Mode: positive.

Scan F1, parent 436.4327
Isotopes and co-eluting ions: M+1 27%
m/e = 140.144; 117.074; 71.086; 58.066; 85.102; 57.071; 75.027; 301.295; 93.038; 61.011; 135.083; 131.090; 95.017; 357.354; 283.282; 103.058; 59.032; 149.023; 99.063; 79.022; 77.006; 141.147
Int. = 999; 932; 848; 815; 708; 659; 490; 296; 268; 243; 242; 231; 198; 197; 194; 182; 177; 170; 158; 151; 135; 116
Fragments with one fitting formula: 140.144 C9H18N+, 85.102 C6H13+, 71.086 C5H11+. No formula scored well. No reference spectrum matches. RT = 574 s Collision energy 30.

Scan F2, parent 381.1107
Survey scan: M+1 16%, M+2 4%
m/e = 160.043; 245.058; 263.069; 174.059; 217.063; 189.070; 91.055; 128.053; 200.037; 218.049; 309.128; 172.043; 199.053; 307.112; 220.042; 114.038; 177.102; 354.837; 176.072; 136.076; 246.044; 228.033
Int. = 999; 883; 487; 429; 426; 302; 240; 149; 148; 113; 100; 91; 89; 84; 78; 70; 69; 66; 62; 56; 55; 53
assignment = C6H10NO2S+; -; -; C7H12NO2S+; -; -; C7H7+; C6H10NS+; -; C8H12NO4S+; C15H21N2O3S+ (C2O3 lost); C7H10NO2S+; -; C15H19N2O3S+ (C2H2O3 lost); -; C5H8NS+; C10H13N2O+; -; C10H10NO2+; C8H10NO+; C9H12NO5S+; C9H10NO4S+
C17H21N2O6S+; most likely C17H20N2O6S as [M+H]+. No structure assigned. RT = 575 s Collision energy 30.
Ranked candidates for C17H20N2O6S [M+H]+: CC1(C)SC(C(NC(=O)Cc2ccccc2)C(=O)O)N(C=O)C1C(=O)O, p=0.43; other, p=0.57

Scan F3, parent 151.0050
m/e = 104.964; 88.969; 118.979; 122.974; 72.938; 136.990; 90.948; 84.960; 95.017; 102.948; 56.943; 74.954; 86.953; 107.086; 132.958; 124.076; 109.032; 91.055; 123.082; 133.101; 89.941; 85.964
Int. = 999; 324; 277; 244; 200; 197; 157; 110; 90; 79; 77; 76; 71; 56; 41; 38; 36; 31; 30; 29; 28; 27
Likely inorganic or metal-containing ion. RT = 575 s Collision energy 30.

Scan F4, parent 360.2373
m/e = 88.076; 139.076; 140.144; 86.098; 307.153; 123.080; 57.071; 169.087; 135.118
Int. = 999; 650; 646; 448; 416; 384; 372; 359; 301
assignment = C4H10NO+; C8H11O2+; C9H18N+; -; -; C8H11O+; C4H9+; C9H13O3+; C10H15+
Ion formula probably C18H34NO6+. RT = 576 s Collision energy 30.
Ranked candidates for C18H30O6 [M+NH4]+: COC1COC(=O)CCCC(C)C(OC)COC(=O)CC=CC1C, p=0.12; CC(C)(C#CC(C)(C)OOC(=O)C(C)(C)C)OOC(=O)C(C)(C)C, p=0.04; dibutyl 1,4-dioxaspiro[4.5]decane-2,3-dicarboxylate, CCCCOC(=O)C1OC2(CCCCC2)OC1C(=O)OCCCC, p=0.03; other, p=0.81

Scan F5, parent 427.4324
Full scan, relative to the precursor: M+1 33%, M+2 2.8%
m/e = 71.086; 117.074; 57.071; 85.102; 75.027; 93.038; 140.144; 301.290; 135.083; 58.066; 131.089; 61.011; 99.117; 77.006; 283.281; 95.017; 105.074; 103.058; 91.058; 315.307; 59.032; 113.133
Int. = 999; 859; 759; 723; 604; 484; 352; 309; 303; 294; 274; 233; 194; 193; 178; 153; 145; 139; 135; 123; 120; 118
Fragments with one fitting formula: 140.144 C9H18N+, 113.133 C8H17+, 99.117 C7H15+, 85.102 C6H13+, 71.086 C5H11+. No formula scored well. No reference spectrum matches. RT = 576 s Collision energy 30.

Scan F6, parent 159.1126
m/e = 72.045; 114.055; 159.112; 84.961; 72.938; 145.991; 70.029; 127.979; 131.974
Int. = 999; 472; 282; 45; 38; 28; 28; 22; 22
assignment = C3H6NO+ (C4H9NO lost); C5H8NO2+ (C2H7N lost); C7H15N2O2+ precursor; -; -; -; -; -; -
Tentatively N,N-dimethylmorpholine-4-carboxamide, CN(C)C(=O)N1CCOCC1 (C7H14N2O2, [M+H]+). RT = 576 s Collision energy 30.
Ranked candidates for C7H14N2O2 [M+H]+: N,N-dimethylmorpholine-4-carboxamide, CN(C)C(=O)N1CCOCC1, p=0.55; other, p=0.45

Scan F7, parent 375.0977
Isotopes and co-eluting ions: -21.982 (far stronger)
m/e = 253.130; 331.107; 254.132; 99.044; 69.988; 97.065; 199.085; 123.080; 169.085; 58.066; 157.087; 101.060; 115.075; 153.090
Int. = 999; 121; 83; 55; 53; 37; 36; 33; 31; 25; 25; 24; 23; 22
Ion formula probably C16H20N2NaO5S+. RT = 577 s Collision energy 30.

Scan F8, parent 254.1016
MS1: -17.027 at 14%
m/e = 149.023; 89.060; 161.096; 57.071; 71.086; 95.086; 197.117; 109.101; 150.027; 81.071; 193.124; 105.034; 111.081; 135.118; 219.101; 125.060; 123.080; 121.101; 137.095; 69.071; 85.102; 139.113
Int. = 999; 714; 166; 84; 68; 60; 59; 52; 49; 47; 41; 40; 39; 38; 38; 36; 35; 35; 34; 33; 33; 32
assignment = C8H5O3+; C4H9O2+; C11H13O+ (CH3NO4 lost); C4H9+; C5H11+; C7H11+; -; C8H13+; -; C6H9+; -; C7H5O+; -; -; -; -; -; -; -; -; -; -
Ion formula probably C12H16NO5+. RT = 578 s Collision energy 30.

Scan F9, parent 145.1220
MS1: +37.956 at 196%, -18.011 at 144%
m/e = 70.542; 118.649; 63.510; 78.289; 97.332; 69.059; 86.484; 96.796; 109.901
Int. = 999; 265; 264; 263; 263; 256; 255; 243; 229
Ion formula C8H17O2+; adduct and structure open. A better scan would help confirm this. Much of the strong signal is not assigned to this ion. RT = 579 s Collision energy 30.

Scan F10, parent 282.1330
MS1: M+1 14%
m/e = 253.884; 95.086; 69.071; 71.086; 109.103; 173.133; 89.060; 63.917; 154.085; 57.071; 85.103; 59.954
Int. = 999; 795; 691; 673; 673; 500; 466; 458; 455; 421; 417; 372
assignment = -; C7H11+; C5H9+; C5H11+; C8H13+; C13H17+; C4H9O2+; -; -; C4H9+; -; -
Ion formula probably C14H20NO5+. RT = 579 s Collision energy 30.

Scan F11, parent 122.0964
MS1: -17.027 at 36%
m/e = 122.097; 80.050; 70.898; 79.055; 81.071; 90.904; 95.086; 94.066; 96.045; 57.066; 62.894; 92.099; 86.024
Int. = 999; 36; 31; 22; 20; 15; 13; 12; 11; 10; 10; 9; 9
assignment = C8H12N+ precursor; C5H6N+ (C3H6 lost); -; C6H7+ (C2H5N lost); C6H9+ (C2H3N lost); -; C7H11+ (HCN lost); C6H8N+ (C2H4 lost); -; -; -; -; -
Ion formula probably C8H12N+. RT = 580 s Collision energy 30.

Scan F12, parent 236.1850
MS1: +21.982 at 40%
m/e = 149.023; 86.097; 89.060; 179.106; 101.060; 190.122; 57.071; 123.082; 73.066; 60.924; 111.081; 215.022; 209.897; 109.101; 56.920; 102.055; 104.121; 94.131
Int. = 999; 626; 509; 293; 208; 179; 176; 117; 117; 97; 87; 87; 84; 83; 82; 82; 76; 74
assignment = -; C5H12N+; C4H9O2+; -; C5H9O2+; -; C4H9+; C8H11O+; C4H9O+; -; C7H11O+; -; -; C8H13+; -; C4H8NO2+; -; -
Ion formula C11H26NO4+; adduct and structure open. RT = 580 s Collision energy 30.

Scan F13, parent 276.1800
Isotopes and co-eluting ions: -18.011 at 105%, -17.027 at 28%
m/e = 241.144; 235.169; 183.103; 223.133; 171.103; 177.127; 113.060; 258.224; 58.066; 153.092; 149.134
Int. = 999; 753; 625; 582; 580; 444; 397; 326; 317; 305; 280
assignment = C13H21O4+ (H2O + NH3 lost); -; C10H15O3+ (C3H11NO2 lost); C13H19O3+ (2 H2O + NH3 lost); C9H15O3+; -; C6H9O2+; -; -; -; C11H17+
Ion formula probably C13H26NO5+. RT = 582 s Collision energy 30.

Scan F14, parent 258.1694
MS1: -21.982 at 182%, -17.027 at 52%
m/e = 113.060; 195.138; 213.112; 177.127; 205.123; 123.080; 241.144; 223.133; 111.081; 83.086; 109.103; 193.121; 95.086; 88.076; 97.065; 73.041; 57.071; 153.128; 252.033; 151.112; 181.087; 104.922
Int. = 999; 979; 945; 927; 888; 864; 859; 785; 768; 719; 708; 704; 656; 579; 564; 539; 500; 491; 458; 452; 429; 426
assignment = C6H9O2+; -; -; -; C13H17O2+ (2 H2O + NH3 lost); C8H11O+; C13H21O4+ (NH3 lost); C13H19O3+ (H2O + NH3 lost); C7H11O+; C6H11+; C8H13+; -; C7H11+; C4H10NO+; C6H9O+; -; C4H9+; C10H17O+; -; C10H15O+; C10H13O3+ (C3H11NO lost); -
Ion formula probably C13H24NO4+. RT = 582 s Collision energy 30.

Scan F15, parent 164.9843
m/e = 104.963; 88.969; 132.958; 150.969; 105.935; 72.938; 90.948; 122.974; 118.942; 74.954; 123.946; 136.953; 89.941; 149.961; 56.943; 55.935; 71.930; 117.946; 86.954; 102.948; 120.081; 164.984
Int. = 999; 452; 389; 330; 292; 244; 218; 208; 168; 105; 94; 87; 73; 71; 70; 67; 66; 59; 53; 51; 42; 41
Likely inorganic or metal-containing ion. RT = 582 s Collision energy 30.

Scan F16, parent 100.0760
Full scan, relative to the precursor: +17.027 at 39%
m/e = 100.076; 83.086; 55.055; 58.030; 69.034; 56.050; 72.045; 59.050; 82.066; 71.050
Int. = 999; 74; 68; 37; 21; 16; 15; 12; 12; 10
assignment = C5H10NO+ precursor; -; C4H7+ (CH3NO lost); C2H4NO+ (C3H6 lost); C4H5O+ (CH5N lost); C3H6N+ (C2H4O lost); C3H6NO+ (C2H4 lost); C3H7O+ (C2H3N lost); C5H8N+ (H2O lost); C4H7O+ (CH3N lost)
Ion formula probably C5H10NO+. RT = 583 s Collision energy 30.

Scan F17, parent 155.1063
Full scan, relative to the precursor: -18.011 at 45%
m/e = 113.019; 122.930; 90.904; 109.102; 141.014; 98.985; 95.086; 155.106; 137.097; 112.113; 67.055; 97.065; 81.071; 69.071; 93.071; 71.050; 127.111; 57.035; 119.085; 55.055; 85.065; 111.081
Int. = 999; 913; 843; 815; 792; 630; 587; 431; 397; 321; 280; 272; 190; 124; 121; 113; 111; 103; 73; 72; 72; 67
C9H15O2+; most likely C9H14O2 as [M+H]+. No structure assigned. Much of the strong signal is not assigned to this ion. RT = 583 s Collision energy 30.

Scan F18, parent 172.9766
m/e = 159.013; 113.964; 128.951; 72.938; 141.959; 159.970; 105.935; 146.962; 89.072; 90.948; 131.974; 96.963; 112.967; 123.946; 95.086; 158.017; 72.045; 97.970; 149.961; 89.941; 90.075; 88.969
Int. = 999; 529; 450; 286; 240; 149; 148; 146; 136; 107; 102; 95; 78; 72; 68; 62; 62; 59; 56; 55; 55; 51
Likely inorganic or metal-containing ion. RT = 584 s Collision energy 30.

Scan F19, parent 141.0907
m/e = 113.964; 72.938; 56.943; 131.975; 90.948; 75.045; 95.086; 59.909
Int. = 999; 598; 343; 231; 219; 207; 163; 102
C8H13O2+; most likely C8H12O2 as [M+H]+. No structure assigned. Much of the strong signal is not assigned to this ion. RT = 586 s Collision energy 30.

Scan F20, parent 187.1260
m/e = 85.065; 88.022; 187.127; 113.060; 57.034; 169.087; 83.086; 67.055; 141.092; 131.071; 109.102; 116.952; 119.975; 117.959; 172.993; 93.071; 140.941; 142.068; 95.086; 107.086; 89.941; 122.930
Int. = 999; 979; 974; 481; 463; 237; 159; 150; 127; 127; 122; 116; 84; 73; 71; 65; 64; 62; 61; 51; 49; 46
Ion formula probably C9H19N2S+. Much of the strong signal is not assigned to this ion. RT = 587 s Collision energy 30.

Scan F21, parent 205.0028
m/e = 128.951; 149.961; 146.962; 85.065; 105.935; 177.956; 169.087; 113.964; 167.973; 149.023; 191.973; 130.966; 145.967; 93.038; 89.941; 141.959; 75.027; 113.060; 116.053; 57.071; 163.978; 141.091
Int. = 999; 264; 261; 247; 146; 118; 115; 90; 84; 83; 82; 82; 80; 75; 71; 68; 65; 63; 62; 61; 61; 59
Likely inorganic or metal-containing ion. RT = 587 s Collision energy 30.

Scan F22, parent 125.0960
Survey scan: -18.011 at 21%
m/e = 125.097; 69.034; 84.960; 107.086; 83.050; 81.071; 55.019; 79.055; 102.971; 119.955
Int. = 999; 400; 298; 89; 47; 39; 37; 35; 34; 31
assignment = C8H13O+ precursor; C4H5O+ (C4H8 lost); -; C8H11+ (H2O lost); C5H7O+ (C3H6 lost); C6H9+ (C2H4O lost); -; C6H7+ (C2H6O lost); -; -
C8H13O+; most likely C8H12O as [M+H]+. No structure assigned. RT = 588 s Collision energy 30.
Ranked candidates for C8H12O [M+H]+: 3,5-Dimethyl-2-cyclohexen-1-one, CC1=CC(=O)CC(C)C1, p=0.13; 2-methylhepta-2,5-dien-4-one, CC=CC(=O)C=C(C)C, p=0.12; 3,6-dimethylcyclohex-2-en-1-one, CC1=CC(=O)C(C)CC1, p=0.04; other, p=0.71

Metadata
Organism: Homo sapiens
Acquired on: Agilent 6545 QTOF
Strain: MDA-MB-231
Extract: 80% methanol
Genotype: control (empty vector)
Material: breast cancer cells
Sample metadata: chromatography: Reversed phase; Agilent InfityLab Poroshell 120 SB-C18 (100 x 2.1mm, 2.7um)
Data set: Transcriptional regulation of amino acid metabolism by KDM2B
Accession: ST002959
